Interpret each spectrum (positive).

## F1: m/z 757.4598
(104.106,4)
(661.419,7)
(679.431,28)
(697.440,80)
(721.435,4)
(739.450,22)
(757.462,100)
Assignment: Ion C42H65N2O10+, likely [M+H]+ of C42H64N2O10; structure open. Estimated probability 0.73. Elutes at 799 s.
Possible structures for C42H64N2O10 [M+H]+ (probability): CNCCNCC1(O)C2OC(=O)C=C2C2C(CC3(O)C2(C)CCC2C3(O)CC3CC(C(C)C4CCCC4)CCC4C(O)CCC2(C=O)C34OC(C)=O)C1O (in silico) (5%); CNCCNCC1(O)C2OC(=O)C=C2C2C(CC3(OC(C)=O)C2(C)CCC2C3(O)CC3CC(C(C)C4CCCC4)CCC4C(O)CCC2(C=O)C34O)C1O (in silico) (3%); CNCCNCC1(O)C2OC(=O)C=C2C2C(CC3(O)C2(C)CCC2C3(O)CC3CC(C(C)C4CCCC4)CCC4C(OC(C)=O)CCC2(C=O)C34O)C1O (in silico) (3%); something else (89%)

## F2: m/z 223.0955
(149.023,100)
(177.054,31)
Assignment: [M+H]+ of C12H14O4; a weak lead is Diethyl phthalate, CCOC(=O)c1ccccc1C(=O)OCC or something close to it. Estimated probability 0.58. Elutes at 808 s.
Possible structures for C12H14O4 [M+H]+ (probability): Diethyl phthalate, CCOC(=O)c1ccccc1C(=O)OCC (30%); something else (70%)

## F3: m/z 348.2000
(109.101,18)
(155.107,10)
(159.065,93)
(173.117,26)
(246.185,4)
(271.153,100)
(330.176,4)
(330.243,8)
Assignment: Tentative composition C16H30NO7+. Elutes at 818 s.

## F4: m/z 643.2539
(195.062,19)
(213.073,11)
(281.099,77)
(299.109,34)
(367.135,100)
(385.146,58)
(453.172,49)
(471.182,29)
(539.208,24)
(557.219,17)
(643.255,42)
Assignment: [M+Na]+ of C28H44O15, probably CC(O)CC(=O)OC(C)CC(=O)OC(C)CC(=O)OC(C)CC(=O)OC(C)CC(=O)OC(C)CC(=O)OC(C)CC(=O)O. Class: Carboxylic acids and derivatives. Estimated probability 0.80. Elutes at 844 s.
Possible structures for C28H44O15 [M+Na]+ (probability): CC(O)CC(=O)OC(C)CC(=O)OC(C)CC(=O)OC(C)CC(=O)OC(C)CC(=O)OC(C)CC(=O)OC(C)CC(=O)O (80%); something else (20%)

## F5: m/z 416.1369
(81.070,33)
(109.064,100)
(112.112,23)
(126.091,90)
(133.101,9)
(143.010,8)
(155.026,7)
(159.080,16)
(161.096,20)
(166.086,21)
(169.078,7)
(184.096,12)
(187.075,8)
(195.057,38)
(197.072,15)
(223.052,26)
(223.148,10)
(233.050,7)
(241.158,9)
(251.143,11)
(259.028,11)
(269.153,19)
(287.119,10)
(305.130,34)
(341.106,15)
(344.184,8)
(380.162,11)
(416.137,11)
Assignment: Tentative composition C20H28Cl2NO4+. Estimated probability 0.62. Elutes at 866 s.

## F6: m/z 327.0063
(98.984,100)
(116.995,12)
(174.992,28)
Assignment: Tentative composition C9H19Cl3O4P+. Class: Organic phosphoric acids and derivatives. Estimated probability 0.88. Elutes at 874 s.
Possible structures for C9H18Cl3O4P [M+H]+ (probability): Tris(1-chloro-2-propyl)phosphate, CC(CCl)OP(=O)(OC(C)CCl)OC(C)CCl (30%); Tris(2-chloropropyl) phosphate, CC(Cl)COP(=O)(OCC(C)Cl)OCC(C)Cl (4%); something else (66%)

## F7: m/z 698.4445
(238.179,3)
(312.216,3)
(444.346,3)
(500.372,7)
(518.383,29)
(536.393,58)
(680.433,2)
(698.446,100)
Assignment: Mass differences fit C6H10O5 to 536.393, C6H12O6 to 518.383. Elutes at 811 s.

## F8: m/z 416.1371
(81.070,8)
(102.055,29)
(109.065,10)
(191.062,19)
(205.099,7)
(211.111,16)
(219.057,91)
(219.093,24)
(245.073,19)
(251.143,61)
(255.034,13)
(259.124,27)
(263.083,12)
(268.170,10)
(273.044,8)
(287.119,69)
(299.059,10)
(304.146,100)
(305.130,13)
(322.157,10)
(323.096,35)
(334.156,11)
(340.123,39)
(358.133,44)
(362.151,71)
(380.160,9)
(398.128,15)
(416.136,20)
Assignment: Tentative composition C20H28Cl2NO4+. Estimated probability 0.61. Elutes at 825 s.

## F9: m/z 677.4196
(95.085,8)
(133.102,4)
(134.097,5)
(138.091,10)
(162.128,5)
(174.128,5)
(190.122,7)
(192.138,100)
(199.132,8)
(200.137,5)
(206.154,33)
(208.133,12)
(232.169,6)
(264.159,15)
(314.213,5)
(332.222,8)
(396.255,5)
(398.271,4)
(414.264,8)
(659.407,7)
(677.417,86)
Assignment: Small ions: 162.128 C11H16N+, 138.091 C8H12NO+, 95.085 C7H11+. Elutes at 806 s.

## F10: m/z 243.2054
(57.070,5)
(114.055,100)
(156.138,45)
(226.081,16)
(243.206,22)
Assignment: [M+H]+ of C13H26N2O2; best candidate, uncertain: N,N-dibutylmorpholine-4-carboxamide, CCCCN(CCCC)C(=O)N1CCOCC1. Class: Oxazinanes. Estimated probability 0.52. Elutes at 838 s.
Possible structures for C13H26N2O2 [M+H]+ (probability): N,N-dibutylmorpholine-4-carboxamide, CCCCN(CCCC)C(=O)N1CCOCC1 (52%); something else (48%)

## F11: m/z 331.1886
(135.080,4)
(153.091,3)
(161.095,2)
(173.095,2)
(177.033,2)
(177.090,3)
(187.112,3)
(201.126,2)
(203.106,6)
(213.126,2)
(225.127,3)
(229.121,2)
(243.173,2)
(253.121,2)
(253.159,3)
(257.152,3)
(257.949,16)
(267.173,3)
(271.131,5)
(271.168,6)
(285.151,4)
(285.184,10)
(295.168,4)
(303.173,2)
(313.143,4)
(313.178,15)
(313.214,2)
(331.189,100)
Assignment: Composition C20H27O4+; not identified further. Estimated probability 1.00. Elutes at 804 s.

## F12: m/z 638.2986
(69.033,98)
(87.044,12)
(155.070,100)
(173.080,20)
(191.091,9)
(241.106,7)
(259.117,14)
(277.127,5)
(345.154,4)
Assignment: [M+NH4]+ of C28H44O15, probably CC(O)CC(=O)OC(C)CC(=O)OC(C)CC(=O)OC(C)CC(=O)OC(C)CC(=O)OC(C)CC(=O)OC(C)CC(=O)O. Class: Carboxylic acids and derivatives. Estimated probability 0.78. Elutes at 844 s.
Possible structures for C28H44O15 [M+NH4]+ (probability): CC(O)CC(=O)OC(C)CC(=O)OC(C)CC(=O)OC(C)CC(=O)OC(C)CC(=O)OC(C)CC(=O)OC(C)CC(=O)O (78%); something else (22%)

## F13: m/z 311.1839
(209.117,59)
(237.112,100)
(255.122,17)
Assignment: Ion C17H27O5+, likely [M+H]+ of C17H26O5; structure open. Estimated probability 0.83. Elutes at 861 s.

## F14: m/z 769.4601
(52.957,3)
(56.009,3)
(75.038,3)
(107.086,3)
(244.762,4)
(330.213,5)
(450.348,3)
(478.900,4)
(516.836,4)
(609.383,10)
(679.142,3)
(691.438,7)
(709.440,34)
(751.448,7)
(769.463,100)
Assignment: Mass differences fit C2H4O2 to 709.440. Small ions: 107.086 C8H11+. Elutes at 802 s.

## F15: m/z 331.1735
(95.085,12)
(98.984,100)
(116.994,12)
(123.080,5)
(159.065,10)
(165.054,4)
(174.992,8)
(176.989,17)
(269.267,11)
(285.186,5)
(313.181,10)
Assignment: Tentative composition C16H27O7+. The call may need more than this one scan. Much of the strong signal is not assigned to this ion. Elutes at 872 s.

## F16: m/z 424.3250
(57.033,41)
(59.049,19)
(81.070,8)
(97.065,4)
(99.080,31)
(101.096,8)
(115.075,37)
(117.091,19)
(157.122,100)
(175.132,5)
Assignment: [M+NH4]+ of C21H42O7; best candidate, uncertain: C=CCOCC(C)OCC(C)OCC(C)OCC(C)OCC(C)OCC(C)O. Class: Organooxygen compounds. Estimated probability 0.62. Elutes at 883 s.
Possible structures for C21H42O7 [M+NH4]+ (probability): C=CCOCC(C)OCC(C)OCC(C)OCC(C)OCC(C)OCC(C)O (62%); C=CCOC(C)COC(C)COC(C)COC(C)COC(C)COC(C)CO (in silico) (3%); something else (35%)

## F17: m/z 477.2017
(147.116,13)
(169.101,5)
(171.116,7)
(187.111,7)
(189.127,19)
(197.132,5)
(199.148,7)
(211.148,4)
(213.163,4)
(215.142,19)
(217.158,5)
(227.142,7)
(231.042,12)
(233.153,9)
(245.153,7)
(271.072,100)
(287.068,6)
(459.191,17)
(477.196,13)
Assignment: Candidate ion formulas, none certain: C25H34O7P+ (100% of fragment height). Top candidate: [M+H]+ of C25H33O7P. Mass differences fit H2O to 459.191. Small ions: 171.116 C13H15+, 147.116 C11H15+. Elutes at 847 s.

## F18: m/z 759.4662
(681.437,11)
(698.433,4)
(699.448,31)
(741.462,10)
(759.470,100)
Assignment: Tentative composition C42H65N2O10+. The selected precursor is its M+2 isotope peak. Elutes at 802 s.

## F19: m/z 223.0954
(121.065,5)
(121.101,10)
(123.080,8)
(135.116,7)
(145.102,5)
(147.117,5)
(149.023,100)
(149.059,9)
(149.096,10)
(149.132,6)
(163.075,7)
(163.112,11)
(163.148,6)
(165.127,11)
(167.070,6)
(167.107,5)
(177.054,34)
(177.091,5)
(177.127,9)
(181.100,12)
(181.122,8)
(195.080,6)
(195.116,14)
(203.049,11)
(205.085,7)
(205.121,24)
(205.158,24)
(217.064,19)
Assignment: Ion C12H15O4+, likely [M+H]+ of C12H14O4; structure open. Estimated probability 0.84. Elutes at 820 s.
Possible structures for C12H14O4 [M+H]+ (probability): Diethyl phthalate, CCOC(=O)c1ccccc1C(=O)OCC (34%); Monobutyl phthalate, CCCCOC(=O)c1ccccc1C(=O)O (4%); something else (62%)

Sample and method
Source given for the study: environmental samples
MS platform: LTQ Orbitrap Elite
Material: bulk seawater dissolved organic matter
Extract: solid phase extraction, PPL 200 mg
Study: IIN - SeaScape2019 Bloom1+2 Bulk Water Community Metabolome (DOM)
